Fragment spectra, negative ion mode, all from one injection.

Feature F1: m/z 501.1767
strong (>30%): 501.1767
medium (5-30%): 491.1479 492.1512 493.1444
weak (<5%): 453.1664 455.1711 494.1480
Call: Ion formula C26H29O10-; adduct and structure open. A better scan would help confirm this.

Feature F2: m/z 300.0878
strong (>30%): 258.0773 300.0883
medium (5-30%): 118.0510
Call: Assigned ions: 258.0773 C14H12NO4-, 118.0510 C4H8NO3-. C16H14NO5-; most likely C16H15NO5 as [M-H]-. No structure assigned.

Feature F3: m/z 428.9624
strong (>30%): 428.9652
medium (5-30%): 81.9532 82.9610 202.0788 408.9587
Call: Reads as inorganic or metal-containing ion.

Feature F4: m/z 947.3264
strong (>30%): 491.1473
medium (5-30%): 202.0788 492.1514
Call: Ion formula probably C50H56ClO16-. Another ion of the same compound would help confirm this.

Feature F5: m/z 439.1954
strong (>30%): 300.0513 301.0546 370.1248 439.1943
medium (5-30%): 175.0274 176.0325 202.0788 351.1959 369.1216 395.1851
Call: Ion formula probably C25H28NO6-. The selected precursor is its M+1 isotope peak.

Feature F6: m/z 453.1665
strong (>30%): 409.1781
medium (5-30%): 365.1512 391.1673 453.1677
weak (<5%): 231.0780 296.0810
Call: Main product ions: 391.1673 C23H23N2O4-, 365.1512 C21H21N2O4-, 231.0780 C12H11N2O3-. C24H25N2O7-; most likely C24H26N2O7 as [M-H]-. No structure assigned.

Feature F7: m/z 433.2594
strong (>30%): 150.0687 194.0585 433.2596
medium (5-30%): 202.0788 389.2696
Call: Ion formula probably C25H37O6-. Class: Prenol lipids.

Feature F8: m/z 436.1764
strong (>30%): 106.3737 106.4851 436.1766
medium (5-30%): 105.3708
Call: Ion formula C25H26NO6-; adduct and structure open. A better scan would help confirm this. Some main peaks are unassigned, so the spectrum may be mixed.

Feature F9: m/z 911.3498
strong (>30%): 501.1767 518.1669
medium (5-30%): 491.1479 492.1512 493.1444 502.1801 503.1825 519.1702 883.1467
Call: Ion formula C50H55O16-; adduct and structure open. A better scan would help confirm this.

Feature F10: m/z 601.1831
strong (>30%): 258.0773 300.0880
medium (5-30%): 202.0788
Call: Ion formula C32H29N2O10-; adduct and structure open. A better scan would help confirm this.

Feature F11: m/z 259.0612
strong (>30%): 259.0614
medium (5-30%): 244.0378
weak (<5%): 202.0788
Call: C14H11O5-; most likely C14H12O5 as [M-H]-. No structure assigned.

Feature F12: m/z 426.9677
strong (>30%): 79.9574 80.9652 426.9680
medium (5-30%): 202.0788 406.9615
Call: Reads as inorganic or metal-containing ion.

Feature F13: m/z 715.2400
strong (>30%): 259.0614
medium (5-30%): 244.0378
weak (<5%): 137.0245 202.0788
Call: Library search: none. Tentative formulas, best first: C39H39O13- (94% of fragment height). The first would be C39H40O13 as [M-H]-. Assuming C39H39O13-: assigned ions: 259.0614 C14H11O5-, 137.0245 C7H5O3-.

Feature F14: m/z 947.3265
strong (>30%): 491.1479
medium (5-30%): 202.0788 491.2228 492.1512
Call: Ion formula probably C50H56ClO16-. Another ion of the same compound would help confirm this.

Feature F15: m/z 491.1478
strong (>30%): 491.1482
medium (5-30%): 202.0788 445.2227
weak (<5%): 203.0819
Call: Tentatively Dehydroaustinol, C=C1C2(C=CC(=O)OC2(C)C)CCC2(C)C13OC14C(=O)OC(C)(C(=C)C12C(=O)OC4C)C3O (C25H28O8, [M+Cl]-). Class: Furopyrans. Another ion of the same compound would help confirm this.
